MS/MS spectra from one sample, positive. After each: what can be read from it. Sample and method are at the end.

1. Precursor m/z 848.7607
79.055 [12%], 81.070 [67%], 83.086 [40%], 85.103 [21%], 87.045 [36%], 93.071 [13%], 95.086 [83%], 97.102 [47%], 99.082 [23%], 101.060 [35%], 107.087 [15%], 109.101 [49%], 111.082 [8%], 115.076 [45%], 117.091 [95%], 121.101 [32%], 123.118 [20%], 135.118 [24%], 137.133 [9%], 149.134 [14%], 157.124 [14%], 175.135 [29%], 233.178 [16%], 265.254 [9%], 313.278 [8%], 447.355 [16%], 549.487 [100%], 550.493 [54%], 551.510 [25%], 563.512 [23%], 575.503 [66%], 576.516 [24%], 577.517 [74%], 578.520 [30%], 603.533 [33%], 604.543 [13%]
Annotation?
Composition C53H100NO6+; not identified further. Likely class: Glycerolipids. What was isolated is the M+2 isotope of that ion. Elutes at 7.1 min.

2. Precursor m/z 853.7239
81.032 [4%] C3H6NaO+, 81.071 [9%] C6H9+, 83.087 [10%], 85.102 [3%] C6H13+, 87.045 [21%] C4H7O2+, 89.061 [3%], 95.086 [13%] C7H11+, 97.066 [7%], 97.102 [6%] C7H13+, 99.081 [15%] C6H11O+, 101.060 [32%] C5H9O2+, 101.097 [3%], 102.064 [2%], 108.087 [2%], 109.103 [3%], 115.076 [26%] C6H11O2+, 117.091 [44%] C6H13O2+, 121.103 [7%], 131.071 [3%] C6H11O3+, 133.087 [3%], 143.119 [3%], 157.124 [6%], 159.139 [3%] C9H19O2+, 175.133 [21%] C9H19O3+, 227.141 [4%] C14H20NaO+, 233.178 [8%], 309.283 [6%], 447.297 [3%], 447.355 [7%], 549.497 [3%], 571.479 [6%], 575.510 [2%], 577.524 [2%] C37H69O4+, 597.496 [3%], 599.505 [2%], 853.725 [100%] C53H98NaO6+ (precursor)
Best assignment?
Tentative composition C53H98NaO6+. Elutes at 7.3 min.

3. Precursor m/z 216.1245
81.045 [20%] C4H5N2+, 83.062 [14%], 93.046 [11%], 95.061 [24%] C5H7N2+, 97.076 [15%] C5H9N2+, 107.062 [17%], 108.056 [13%] C5H6N3+, 109.076 [17%] C6H9N2+, 110.072 [34%] C5H8N3+, 111.080 [19%], 120.057 [11%], 122.071 [28%] C6H8N3+ (C5H6N2 lost), 124.089 [11%], 134.071 [70%] C7H8N3+ (C4H6N2 lost), 135.068 [27%] C6H7N4+ (C5H7N lost), 135.080 [12%] C7H9N3+•, 136.076 [20%], 136.088 [25%] C7H10N3+ (C4H4N2 lost), 137.084 [13%], 148.087 [25%] C8H10N3+ (C3H4N2 lost), 149.082 [37%] C7H9N4+ (C4H5N lost), 158.071 [15%] C9H8N3+ (C2H6N2 lost), 159.067 [16%] C8H7N4+ (C3H7N lost), 161.084 [16%], 163.098 [14%] C8H11N4+ (C3H3N lost), 173.082 [26%] C9H9N4+ (C2H5N lost), 174.093 [18%], 175.098 [100%] C9H11N4+ (C2H3N lost), 176.095 [59%], 176.107 [42%] C9H12N4+•, 177.103 [33%], 177.115 [13%], 189.114 [18%] C10H13N4+ (HCN lost), 190.111 [15%], 200.095 [16%], 216.125 [94%] C11H14N5+ (precursor)
Which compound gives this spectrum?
Tentative composition C11H14N5+. This spectrum alone may not be enough to confirm it. Elutes at 6.7 min.

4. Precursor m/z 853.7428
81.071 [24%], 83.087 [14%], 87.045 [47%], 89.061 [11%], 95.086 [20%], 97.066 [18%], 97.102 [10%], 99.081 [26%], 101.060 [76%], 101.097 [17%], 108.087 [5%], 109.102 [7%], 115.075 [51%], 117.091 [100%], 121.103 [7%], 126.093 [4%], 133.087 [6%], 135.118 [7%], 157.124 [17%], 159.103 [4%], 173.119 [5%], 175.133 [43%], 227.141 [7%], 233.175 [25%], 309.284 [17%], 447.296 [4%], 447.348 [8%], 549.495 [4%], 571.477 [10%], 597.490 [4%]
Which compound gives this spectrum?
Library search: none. No confident formula. Fragments with one fitting formula: 135.118 C10H15+, 109.102 C8H13+, 101.060 C5H9O2+, 99.081 C6H11O+, 97.102 C7H13+, 95.086 C7H11+, 87.045 C4H7O2+, 81.071 C6H9+. Elutes at 7.2 min.

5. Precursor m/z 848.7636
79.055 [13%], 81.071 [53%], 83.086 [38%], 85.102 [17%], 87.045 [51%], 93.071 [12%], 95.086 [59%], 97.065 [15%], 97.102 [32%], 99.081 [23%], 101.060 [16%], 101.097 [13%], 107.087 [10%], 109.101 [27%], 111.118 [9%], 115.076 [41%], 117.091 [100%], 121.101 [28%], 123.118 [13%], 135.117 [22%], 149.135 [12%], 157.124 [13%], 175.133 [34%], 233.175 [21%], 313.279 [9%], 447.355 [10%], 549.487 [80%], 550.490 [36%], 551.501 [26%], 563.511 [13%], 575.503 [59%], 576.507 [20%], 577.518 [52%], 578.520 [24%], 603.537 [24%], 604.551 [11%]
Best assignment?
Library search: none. No confident formula. Fragments with one fitting formula: 135.117 C10H15+, 121.101 C9H13+, 109.101 C8H13+, 101.060 C5H9O2+, 99.081 C6H11O+, 97.102 C7H13+, 97.065 C6H9O+, 95.086 C7H11+, 87.045 C4H7O2+, 85.102 C6H13+, 83.086 C6H11+, 81.071 C6H9+. Elutes at 6.3 min.

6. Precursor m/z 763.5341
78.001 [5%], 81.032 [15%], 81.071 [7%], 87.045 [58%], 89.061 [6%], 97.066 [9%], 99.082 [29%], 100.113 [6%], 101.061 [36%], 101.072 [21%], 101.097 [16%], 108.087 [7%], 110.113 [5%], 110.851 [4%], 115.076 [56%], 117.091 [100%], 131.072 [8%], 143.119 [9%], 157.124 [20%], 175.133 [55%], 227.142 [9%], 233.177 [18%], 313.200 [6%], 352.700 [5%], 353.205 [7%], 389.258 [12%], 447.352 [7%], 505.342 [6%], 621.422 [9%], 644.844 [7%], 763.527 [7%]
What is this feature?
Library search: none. No confident formula. Fragments with one fitting formula: 157.124 C9H17O2+, 143.119 C7H15N2O+, 115.076 C6H11O2+, 101.097 C6H13O+, 100.113 C6H14N+, 89.061 C4H9O2+, 87.045 C4H7O2+. Elutes at 7.3 min.

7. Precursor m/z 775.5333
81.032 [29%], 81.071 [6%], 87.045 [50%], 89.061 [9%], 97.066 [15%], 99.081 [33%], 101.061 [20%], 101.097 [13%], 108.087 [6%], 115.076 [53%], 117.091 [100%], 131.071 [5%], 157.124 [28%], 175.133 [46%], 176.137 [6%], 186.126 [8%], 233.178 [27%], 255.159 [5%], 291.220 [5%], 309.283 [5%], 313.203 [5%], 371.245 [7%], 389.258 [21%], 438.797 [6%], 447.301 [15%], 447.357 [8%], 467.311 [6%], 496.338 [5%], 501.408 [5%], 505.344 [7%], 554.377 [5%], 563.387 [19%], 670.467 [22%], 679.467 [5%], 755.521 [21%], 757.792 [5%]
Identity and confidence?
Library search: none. No confident formula. Fragments with one fitting formula: 131.071 C6H11O3+, 115.076 C6H11O2+, 101.097 C6H13O+, 99.081 C6H11O+, 87.045 C4H7O2+, 81.071 C6H9+. Elutes at 7.5 min.

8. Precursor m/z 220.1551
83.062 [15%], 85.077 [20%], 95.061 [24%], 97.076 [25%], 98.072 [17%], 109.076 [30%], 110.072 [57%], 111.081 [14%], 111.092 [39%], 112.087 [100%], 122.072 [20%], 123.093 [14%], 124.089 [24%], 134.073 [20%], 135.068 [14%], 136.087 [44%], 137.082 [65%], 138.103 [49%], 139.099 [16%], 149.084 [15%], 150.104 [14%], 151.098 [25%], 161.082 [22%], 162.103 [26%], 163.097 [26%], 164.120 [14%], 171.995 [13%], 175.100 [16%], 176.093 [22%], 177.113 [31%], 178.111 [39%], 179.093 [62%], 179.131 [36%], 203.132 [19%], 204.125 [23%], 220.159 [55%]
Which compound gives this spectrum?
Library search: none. No confident formula. Mass differences fit C3H9N to 161.082. Fragments with one fitting formula: 162.103 C9H12N3+, 138.103 C7H12N3+, 136.087 C7H10N3+, 122.072 C6H8N3+, 112.087 C5H10N3+, 111.092 C6H11N2+, 110.072 C5H8N3+, 109.076 C6H9N2+, 98.072 C4H8N3+, 97.076 C5H9N2+, 95.061 C5H7N2+, 85.077 C4H9N2+. Commonly read as 110.072 (histidine immonium), though other structures fit. Elutes at 7.3 min.

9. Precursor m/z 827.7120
81.070 [10%] C6H9+, 83.086 [7%] C6H11+, 85.102 [6%] C6H13+, 87.045 [8%] C4H7O2+, 89.061 [1%], 95.086 [11%] C7H11+, 97.066 [2%], 97.103 [4%], 99.082 [5%], 101.061 [4%], 101.097 [1%] C6H13O+, 109.103 [5%], 115.075 [8%] C6H11O2+, 117.091 [17%] C6H13O2+, 121.103 [4%], 123.118 [4%], 131.071 [2%] C6H11O3+, 135.118 [3%] C10H15+, 137.134 [1%] C10H17+, 175.133 [6%] C9H19O3+, 186.125 [1%], 227.142 [1%] C14H20NaO+, 233.178 [3%], 239.241 [2%], 309.283 [3%], 313.279 [3%], 447.351 [2%], 549.485 [8%] C33H66NaO4+, 550.503 [3%], 551.507 [6%] C35H67O4+, 552.515 [1%], 571.470 [12%] C35H64NaO4+, 572.485 [5%], 573.485 [9%] C35H66NaO4+, 574.499 [3%] C37H66O4+•, 827.708 [100%] C51H96NaO6+ (precursor)
What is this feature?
Tentative composition C51H96NaO6+. Elutes at 7.2 min.

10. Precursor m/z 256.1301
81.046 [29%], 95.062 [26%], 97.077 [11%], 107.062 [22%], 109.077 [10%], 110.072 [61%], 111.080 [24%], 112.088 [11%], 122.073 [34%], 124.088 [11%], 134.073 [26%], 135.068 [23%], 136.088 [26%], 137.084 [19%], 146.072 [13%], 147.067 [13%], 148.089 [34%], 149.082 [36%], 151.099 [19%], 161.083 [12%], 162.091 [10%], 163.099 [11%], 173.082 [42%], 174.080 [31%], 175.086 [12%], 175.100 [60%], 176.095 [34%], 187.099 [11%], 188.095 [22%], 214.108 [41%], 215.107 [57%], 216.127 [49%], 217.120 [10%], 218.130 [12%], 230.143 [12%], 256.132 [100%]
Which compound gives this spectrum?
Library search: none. No confident formula. Mass differences fit C5H8O4 to 124.088, C6H10O4 to 110.072. Fragments with one fitting formula: 110.072 C5H8N3+, 97.077 C5H9N2+. Commonly read as 110.072 (histidine immonium), though other structures fit. Elutes at 7.1 min.

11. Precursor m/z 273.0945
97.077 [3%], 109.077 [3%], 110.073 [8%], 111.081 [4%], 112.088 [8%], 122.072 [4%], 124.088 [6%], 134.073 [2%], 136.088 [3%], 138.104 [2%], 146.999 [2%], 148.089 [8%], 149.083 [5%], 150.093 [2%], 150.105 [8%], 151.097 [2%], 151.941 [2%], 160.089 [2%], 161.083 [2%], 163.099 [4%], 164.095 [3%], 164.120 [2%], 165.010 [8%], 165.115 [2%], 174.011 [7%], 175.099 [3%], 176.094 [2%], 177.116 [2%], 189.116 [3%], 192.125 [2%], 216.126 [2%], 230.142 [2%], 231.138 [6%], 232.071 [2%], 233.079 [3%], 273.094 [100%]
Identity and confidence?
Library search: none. No confident formula. Elutes at 7.4 min.

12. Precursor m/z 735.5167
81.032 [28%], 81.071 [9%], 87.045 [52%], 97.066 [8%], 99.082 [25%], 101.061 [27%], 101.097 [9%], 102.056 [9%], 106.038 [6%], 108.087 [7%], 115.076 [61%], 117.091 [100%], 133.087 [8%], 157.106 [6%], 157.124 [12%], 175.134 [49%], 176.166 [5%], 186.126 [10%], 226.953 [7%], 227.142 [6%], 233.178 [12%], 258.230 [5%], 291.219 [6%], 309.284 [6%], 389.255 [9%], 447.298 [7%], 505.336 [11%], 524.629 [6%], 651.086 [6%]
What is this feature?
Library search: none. No confident formula. Fragments with one fitting formula: 117.091 C6H13O2+, 115.076 C6H11O2+, 102.056 C4H8NO2+, 101.097 C6H13O+, 87.045 C4H7O2+, 81.071 C6H9+. Elutes at 7.4 min.

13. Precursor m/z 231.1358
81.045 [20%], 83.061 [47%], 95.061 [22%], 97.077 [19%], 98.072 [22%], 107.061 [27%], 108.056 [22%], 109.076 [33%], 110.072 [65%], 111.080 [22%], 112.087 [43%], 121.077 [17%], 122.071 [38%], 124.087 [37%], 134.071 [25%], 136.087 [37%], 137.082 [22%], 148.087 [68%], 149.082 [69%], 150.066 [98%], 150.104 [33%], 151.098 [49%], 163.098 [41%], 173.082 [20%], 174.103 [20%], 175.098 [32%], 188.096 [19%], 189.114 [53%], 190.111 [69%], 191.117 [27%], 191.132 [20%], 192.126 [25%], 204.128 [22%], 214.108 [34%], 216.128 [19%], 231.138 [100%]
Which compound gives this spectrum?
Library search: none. No confident formula. Fragments with one fitting formula: 174.103 C10H12N3+, 136.087 C7H10N3+, 134.071 C7H8N3+, 124.087 C6H10N3+, 122.071 C6H8N3+, 112.087 C5H10N3+, 110.072 C5H8N3+, 109.076 C6H9N2+, 108.056 C5H6N3+, 95.061 C5H7N2+, 83.061 C4H7N2+, 81.045 C4H5N2+. Commonly read as 110.072 (histidine immonium), though other structures fit. Elutes at 6.7 min.

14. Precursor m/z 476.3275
235.052 [32%] C12H12O3P+, 291.114 [57%] C16H20O3P+, 292.122 [9%], 347.177 [100%] C20H28O3P+, 348.180 [30%], 403.239 [43%] C24H36O3P+ (C4H11N lost), 404.245 [14%], 459.301 [20%], 460.315 [9%]
What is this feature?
[M+NH4]+ of C28H43O3P; best candidate, uncertain: bis(2,4-ditert-butylphenyl) hydrogen phosphite, CC(C)(C)c1ccc(OP(O)Oc2ccc(C(C)(C)C)cc2C(C)(C)C)c(C(C)(C)C)c1. Likely class: Benzene and substituted derivatives. Elutes at 6.1 min.
Possible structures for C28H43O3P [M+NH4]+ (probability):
  bis(2,4-ditert-butylphenyl) hydrogen phosphite, CC(C)(C)c1ccc(OP(O)Oc2ccc(C(C)(C)C)cc2C(C)(C)C)c(C(C)(C)C)c1 0.58
  something else 0.42

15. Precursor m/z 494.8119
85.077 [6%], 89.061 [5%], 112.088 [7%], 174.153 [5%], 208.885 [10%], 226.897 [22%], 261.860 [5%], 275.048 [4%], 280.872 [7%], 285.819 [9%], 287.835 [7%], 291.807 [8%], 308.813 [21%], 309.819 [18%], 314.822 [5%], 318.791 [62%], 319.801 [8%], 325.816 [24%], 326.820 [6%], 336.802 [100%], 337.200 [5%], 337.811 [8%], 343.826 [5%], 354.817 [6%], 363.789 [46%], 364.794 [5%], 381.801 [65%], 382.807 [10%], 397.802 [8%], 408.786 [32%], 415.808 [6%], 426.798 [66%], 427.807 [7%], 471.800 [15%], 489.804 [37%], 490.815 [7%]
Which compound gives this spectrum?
Likely inorganic or metal-containing ion. Elutes at 6.4 min.

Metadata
Organism or sample type: Homo sapiens
Mass spectrometer: Q Exactive
Study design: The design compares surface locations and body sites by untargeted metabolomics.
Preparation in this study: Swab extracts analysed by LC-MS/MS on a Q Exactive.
Material: skin swab
Project: MS Human habitat Group 3
Accession: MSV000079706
